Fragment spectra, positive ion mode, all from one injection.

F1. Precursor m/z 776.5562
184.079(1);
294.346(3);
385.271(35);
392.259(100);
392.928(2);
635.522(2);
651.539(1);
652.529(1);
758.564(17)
C45H79NO7P+; most likely C45H78NO7P as [M+H]+. No structure assigned. Class: Glycerophospholipids. Confidence 0.79. tR 1276 s.
Fragment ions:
392.259 C26H34NO2+
385.271 C18H42O6P+

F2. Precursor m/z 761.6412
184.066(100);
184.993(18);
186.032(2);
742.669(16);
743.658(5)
Tentative composition C43H88N2O6P+. The selected precursor is its M+2 isotope peak. tR 1310 s.

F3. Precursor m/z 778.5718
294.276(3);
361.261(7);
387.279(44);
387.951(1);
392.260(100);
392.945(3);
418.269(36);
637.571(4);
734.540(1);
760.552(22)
Tentative composition C45H81NO7P+. A better scan would help confirm this. tR 1304 s.

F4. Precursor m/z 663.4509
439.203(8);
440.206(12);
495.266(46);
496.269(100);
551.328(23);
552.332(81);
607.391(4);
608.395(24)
Likely Tris(2,4-di-tert-butylphenyl)phosphate, CC(C)(C)c1ccc(OP(=O)(Oc2ccc(C(C)(C)C)cc2C(C)(C)C)Oc2ccc(C(C)(C)C)cc2C(C)(C)C)c(C(C)(C)C)c1 (C42H63O4P, [M+H]+). tR 1270 s.

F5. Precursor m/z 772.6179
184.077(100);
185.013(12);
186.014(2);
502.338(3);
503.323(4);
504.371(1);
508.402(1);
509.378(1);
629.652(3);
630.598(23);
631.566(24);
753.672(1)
Ion formula C44H87NO7P+; adduct and structure open. tR 1291 s.

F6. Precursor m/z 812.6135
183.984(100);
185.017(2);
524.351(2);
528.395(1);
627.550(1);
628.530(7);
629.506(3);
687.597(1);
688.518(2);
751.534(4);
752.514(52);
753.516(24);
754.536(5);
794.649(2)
Tentative composition C46H87NO8P+. A better scan would help confirm this. Some main peaks are unassigned, so the spectrum may be mixed. tR 1303 s.

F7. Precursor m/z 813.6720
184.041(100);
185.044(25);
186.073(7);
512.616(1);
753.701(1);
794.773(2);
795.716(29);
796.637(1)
Tentative composition C47H92N2O6P+. The selected precursor is its M+2 isotope peak. tR 1325 s.

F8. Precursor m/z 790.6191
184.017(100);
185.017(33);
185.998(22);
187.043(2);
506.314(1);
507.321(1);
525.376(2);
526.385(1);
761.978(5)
A weak lead: PC 36:1, C44H86NO8P, [M+H]+. The selected precursor is its M+2 isotope peak. Confidence 0.57. tR 1314 s.

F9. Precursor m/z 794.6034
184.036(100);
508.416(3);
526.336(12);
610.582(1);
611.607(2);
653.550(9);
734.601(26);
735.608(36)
Probably PC O-38:5, C46H84NO7P, as [M+H]+. A better scan would help confirm this. Confidence 0.78. tR 1283 s.
Fragment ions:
653.550 C43H73O4+
184.036 C4H11NO5P+

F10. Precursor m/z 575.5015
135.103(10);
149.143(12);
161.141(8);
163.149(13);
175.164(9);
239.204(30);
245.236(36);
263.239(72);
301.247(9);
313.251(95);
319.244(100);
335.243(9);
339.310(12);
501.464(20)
Ion formula C37H67O4+; adduct and structure open. A better scan would help confirm this. tR 1331 s.

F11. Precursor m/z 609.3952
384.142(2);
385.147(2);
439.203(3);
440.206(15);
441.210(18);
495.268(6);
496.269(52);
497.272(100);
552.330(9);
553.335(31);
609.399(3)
Tentative composition C38H56O4P+. The selected precursor is its M+2 isotope peak. tR 1259 s.

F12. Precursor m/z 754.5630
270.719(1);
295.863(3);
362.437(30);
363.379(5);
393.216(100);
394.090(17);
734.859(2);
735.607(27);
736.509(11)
Tentative composition C43H79NO7P+. The selected precursor is its M+2 isotope peak. tR 1299 s.

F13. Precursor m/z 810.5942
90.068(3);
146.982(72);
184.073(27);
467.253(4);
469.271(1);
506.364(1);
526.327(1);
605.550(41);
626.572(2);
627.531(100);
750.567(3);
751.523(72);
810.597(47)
Tentative composition C44H86NNaO8P+. A better scan would help confirm this. Confidence 0.86. tR 1314 s.
Fragment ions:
810.597 C44H86NNaO8P+ (precursor)
751.523 C41H77NaO8P+
627.531 C39H72NaO4+
605.550 C39H73O4+
146.982 C2H5NaO4P+

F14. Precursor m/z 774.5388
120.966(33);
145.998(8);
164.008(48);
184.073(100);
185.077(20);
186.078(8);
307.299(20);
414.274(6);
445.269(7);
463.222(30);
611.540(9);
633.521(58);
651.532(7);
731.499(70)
Tentative composition C43H78NNaO7P+. Class: Glycerophospholipids. A better scan would help confirm this. Confidence 0.76. tR 1301 s.
Fragment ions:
731.499 C41H73NaO7P+
611.540 C41H71O3+
463.222 C23H37NaO6P+
445.269 C21H43NaO6P+
414.274 C20H42NNaO4P+
307.299 C21H39O+
164.008 C2H8NNaO4P+
145.998 C2H6NNaO3P+

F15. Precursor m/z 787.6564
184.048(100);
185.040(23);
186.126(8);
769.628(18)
Tentative composition C45H90N2O6P+. The selected precursor is its M+2 isotope peak. tR 1308 s.

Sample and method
Species: Homo sapiens
Material: plasma
Method: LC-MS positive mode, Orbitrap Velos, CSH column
Extract: modified Folch chloroform/methanol
Dataset: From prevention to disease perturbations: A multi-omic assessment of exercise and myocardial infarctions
